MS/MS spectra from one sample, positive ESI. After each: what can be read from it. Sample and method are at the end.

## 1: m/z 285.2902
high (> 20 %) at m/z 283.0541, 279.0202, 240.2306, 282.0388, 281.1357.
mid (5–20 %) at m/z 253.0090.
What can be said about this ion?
Ion formula C17H37N2O+; adduct and structure open. A better scan would help confirm this. Eluted at 499 s.

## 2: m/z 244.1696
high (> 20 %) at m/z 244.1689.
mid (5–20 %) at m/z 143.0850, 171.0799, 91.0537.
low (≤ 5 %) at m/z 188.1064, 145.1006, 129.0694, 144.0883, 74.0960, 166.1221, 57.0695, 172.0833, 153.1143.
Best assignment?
[M+H]+ of C16H21NO; best candidate, uncertain: Isobutylphendienamide, CC(C)CNC(=O)C=CC=CCc1ccccc1. (p = 0.63). Eluted at 507 s.
Ranked candidates for C16H21NO [M+H]+: Isobutylphendienamide, CC(C)CNC(=O)C=CC=CCc1ccccc1: 63%; not listed: 37%
Peak formulas, by exact mass: m/z 244.1689 C16H22NO+ (precursor); m/z 188.1064 C12H14NO+ (C4H8 lost); m/z 171.0799 C12H11O+ (C4H11N lost); m/z 145.1006 C11H13+ (C5H9NO lost); m/z 143.0850 C11H11+; m/z 129.0694 C10H9+; m/z 91.0537 C7H7+; m/z 74.0960 C4H12N+

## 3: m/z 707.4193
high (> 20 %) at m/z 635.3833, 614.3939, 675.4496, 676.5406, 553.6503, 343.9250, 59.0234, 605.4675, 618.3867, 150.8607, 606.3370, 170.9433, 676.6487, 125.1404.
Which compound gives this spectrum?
Best ion formula, uncertain: C33H64NaO14+. This ion alone may not settle the call. Eluted at 512 s.

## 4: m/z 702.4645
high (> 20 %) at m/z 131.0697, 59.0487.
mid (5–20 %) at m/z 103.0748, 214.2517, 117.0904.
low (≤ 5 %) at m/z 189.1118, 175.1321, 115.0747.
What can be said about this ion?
Likely formula C33H64O14 ([M+NH4]+, ion C33H68NO14+). Likely class: Carboxylic acids and derivatives. (p = 0.89). Eluted at 516 s.
Peak formulas, by exact mass: m/z 214.2517 C14H32N+; m/z 131.0697 C6H11O3+; m/z 117.0904 C6H13O2+; m/z 103.0748 C5H11O2+; m/z 59.0487 C3H7O+

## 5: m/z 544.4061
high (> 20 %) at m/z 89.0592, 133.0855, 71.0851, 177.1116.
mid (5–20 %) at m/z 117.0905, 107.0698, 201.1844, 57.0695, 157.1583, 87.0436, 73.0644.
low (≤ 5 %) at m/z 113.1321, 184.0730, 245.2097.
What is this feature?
[M+NH4]+ of C26H54O10; best candidate, uncertain: CCCCCCCCOCCOCCOCCOCCOCCOCCOCCOCCOCCO. Likely class: Organooxygen compounds. (p = 0.57). Eluted at 517 s.
Ranked candidates for C26H54O10 [M+NH4]+: CCCCCCCCOCCOCCOCCOCCOCCOCCOCCOCCOCCO: 57%; CCCCC(CC)COCCOCCOCCOCCOCCOCCOCCOCCOCCO: 7%; not listed: 36%
Peak formulas, by exact mass: m/z 201.1844 C12H25O2+; m/z 177.1116 C8H17O4+; m/z 157.1583 C10H21O+; m/z 133.0855 C6H13O3+; m/z 117.0905 C6H13O2+; m/z 113.1321 C8H17+; m/z 107.0698 C4H11O3+; m/z 89.0592 C4H9O2+; m/z 87.0436 C4H7O2+; m/z 73.0644 C4H9O+; m/z 71.0851 C5H11+; m/z 57.0695 C4H9+

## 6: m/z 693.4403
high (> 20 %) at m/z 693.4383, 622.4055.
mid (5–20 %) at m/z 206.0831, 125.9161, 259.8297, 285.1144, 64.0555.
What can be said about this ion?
Ion formula C33H66NaO13+; adduct and structure open. This ion alone may not settle the call. Eluted at 520 s.

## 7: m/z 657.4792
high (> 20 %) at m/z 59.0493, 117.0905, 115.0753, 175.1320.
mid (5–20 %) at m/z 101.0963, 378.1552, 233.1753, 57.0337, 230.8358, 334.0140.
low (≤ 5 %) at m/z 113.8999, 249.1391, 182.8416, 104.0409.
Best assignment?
[M+H]+ of C33H68O12, probably PPG (11), CC(O)COC(C)COC(C)COC(C)COC(C)COC(C)COC(C)COC(C)COC(C)COC(C)COC(C)CO. Likely class: Organooxygen compounds. (p = 0.89). Eluted at 524 s.
Ranked candidates for C33H68O12 [M+H]+: PPG (11), CC(O)COC(C)COC(C)COC(C)COC(C)COC(C)COC(C)COC(C)COC(C)COC(C)COC(C)CO: 89%; not listed: 11%
Peak formulas, by exact mass: m/z 175.1320 C9H19O3+; m/z 117.0905 C6H13O2+; m/z 115.0753 C6H11O2+; m/z 101.0963 C6H13O+; m/z 59.0493 C3H7O+; m/z 57.0337 C3H5O+

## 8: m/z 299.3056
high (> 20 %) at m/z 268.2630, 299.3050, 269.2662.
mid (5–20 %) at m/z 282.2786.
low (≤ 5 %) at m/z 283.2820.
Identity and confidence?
[M+H]+ of C18H38N2O; a weak lead is N-[3-(methylamino)propyl]tetradecanamide, CCCCCCCCCCCCCC(=O)NCCCNC or something close to it. (p = 0.50). Eluted at 526 s.
Ranked candidates for C18H38N2O [M+H]+: N-[3-(methylamino)propyl]tetradecanamide, CCCCCCCCCCCCCC(=O)NCCCNC: 50%; not listed: 50%
Peak formulas, by exact mass: m/z 299.3050 C18H39N2O+ (precursor); m/z 282.2786 C18H36NO+ (NH3 lost); m/z 268.2630 C17H34NO+ (CH5N lost)

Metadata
Source given for the study: environmental samples
Instrument: LTQ Orbitrap Elite
Material: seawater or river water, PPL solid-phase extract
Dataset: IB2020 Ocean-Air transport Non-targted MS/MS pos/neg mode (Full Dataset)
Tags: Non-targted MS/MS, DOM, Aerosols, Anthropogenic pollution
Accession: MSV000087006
